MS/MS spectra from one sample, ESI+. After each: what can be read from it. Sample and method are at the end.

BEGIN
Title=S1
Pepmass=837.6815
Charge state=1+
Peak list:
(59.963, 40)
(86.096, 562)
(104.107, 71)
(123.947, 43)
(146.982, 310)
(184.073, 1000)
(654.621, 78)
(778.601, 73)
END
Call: Best ion formula, uncertain: C47H95N2NaO6P+. Elutes at 516 s.
Annotated peaks: 86.096: C5H12N+ | 104.107: C5H14NO+ | 146.982: C2H5NaO4P+

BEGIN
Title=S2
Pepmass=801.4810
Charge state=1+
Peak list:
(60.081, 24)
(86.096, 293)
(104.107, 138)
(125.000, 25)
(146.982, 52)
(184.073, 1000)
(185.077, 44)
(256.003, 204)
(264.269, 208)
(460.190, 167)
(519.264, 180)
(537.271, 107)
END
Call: No confident formula. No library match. Elutes at 517 s.

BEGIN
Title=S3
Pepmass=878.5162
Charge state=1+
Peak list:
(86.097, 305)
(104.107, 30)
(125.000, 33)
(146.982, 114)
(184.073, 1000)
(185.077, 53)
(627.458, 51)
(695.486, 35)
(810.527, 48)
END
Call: Best ion formula, uncertain: C45H78NNaO12P+. Another ion of the same compound would help confirm this. Elutes at 530 s.
Annotated peaks: 86.097: C5H12N+ | 146.982: C2H5NaO4P+

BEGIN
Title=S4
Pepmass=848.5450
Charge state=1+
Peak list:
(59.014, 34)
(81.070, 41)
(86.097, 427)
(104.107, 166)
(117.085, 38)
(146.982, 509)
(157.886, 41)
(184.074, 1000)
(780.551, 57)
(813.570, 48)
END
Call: No confident formula. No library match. Elutes at 532 s.

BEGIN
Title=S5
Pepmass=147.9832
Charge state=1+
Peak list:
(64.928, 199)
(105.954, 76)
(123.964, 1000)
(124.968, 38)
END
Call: Likely inorganic or metal-containing ion. Elutes at 541 s.

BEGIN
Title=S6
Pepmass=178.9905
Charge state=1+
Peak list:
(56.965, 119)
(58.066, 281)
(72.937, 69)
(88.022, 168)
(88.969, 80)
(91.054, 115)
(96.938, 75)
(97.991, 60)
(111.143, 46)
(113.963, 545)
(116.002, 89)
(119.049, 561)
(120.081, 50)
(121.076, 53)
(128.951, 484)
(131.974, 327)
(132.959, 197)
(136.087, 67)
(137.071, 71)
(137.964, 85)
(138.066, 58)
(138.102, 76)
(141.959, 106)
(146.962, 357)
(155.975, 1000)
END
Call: Likely inorganic or metal-containing ion. Elutes at 544 s.

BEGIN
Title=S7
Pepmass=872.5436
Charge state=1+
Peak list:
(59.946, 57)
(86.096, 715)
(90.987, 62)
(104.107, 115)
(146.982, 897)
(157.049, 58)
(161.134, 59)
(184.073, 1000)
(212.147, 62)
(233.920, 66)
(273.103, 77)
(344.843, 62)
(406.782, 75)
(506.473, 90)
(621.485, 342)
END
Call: No confident formula. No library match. Elutes at 548 s.

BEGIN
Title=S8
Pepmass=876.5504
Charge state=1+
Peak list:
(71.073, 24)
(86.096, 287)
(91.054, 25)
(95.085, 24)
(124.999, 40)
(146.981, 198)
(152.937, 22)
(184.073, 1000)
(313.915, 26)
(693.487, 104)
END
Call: Best ion formula, uncertain: C50H80NNaO8P+. Another ion of the same compound would help confirm this. Elutes at 556 s.
Annotated peaks: 86.096: C5H12N+ | 146.981: C2H5NaO4P+

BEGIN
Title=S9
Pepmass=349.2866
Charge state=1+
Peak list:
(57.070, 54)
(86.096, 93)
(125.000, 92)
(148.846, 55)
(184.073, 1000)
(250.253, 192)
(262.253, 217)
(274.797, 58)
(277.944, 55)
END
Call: No confident formula. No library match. Elutes at 564 s.

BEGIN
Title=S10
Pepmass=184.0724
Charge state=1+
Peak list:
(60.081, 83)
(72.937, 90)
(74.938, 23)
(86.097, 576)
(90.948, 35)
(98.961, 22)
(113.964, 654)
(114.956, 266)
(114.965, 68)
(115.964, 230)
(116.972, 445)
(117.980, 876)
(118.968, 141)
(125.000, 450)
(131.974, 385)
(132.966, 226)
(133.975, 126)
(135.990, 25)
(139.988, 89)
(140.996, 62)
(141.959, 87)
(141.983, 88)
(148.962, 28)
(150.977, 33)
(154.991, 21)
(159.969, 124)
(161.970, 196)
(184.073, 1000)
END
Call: The ion is C5H15NO4P+. Some main peaks are unassigned, so the spectrum may be mixed. Elutes at 578 s.

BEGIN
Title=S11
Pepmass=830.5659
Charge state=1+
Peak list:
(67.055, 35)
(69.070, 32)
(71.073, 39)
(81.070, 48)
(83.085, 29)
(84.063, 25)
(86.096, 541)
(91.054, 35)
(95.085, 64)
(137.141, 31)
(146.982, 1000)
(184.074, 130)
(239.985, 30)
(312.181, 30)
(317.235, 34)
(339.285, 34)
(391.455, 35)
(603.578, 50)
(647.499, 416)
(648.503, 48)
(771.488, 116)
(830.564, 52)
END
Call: Likely formula C46H82NO8P ([M+Na]+, ion C46H82NNaO8P+). Elutes at 621 s.
Annotated peaks: 81.070: C6H9+ | 86.096: C5H12N+ | 95.085: C7H11+ | 146.982: C2H5NaO4P+ | 771.488: C43H73NaO8P+ (C3H9N lost) | 830.564: precursor

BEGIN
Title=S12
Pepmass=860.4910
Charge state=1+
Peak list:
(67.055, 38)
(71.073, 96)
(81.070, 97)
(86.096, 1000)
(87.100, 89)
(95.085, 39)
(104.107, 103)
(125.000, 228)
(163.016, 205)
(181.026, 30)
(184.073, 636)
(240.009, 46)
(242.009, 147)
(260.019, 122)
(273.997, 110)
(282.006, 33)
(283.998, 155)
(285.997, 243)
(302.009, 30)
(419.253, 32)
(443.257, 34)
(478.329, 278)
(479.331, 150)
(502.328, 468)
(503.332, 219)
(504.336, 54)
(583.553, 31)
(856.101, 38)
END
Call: No confident formula. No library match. Elutes at 767 s.

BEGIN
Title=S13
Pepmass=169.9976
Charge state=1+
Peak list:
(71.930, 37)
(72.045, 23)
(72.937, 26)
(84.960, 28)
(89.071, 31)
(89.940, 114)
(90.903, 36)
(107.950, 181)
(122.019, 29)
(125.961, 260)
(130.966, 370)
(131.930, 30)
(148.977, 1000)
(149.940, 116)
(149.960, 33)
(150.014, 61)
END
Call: Likely inorganic or metal-containing ion. Elutes at 809 s.

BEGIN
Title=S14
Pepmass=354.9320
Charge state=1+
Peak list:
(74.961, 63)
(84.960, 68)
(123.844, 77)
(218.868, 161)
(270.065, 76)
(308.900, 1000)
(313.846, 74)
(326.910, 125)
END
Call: Likely inorganic or metal-containing ion. A better scan would help confirm this. Elutes at 837 s.

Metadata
Instrument: Q Exactive
Run type: blank
Method: Kinetex 1.7 um C18
Title: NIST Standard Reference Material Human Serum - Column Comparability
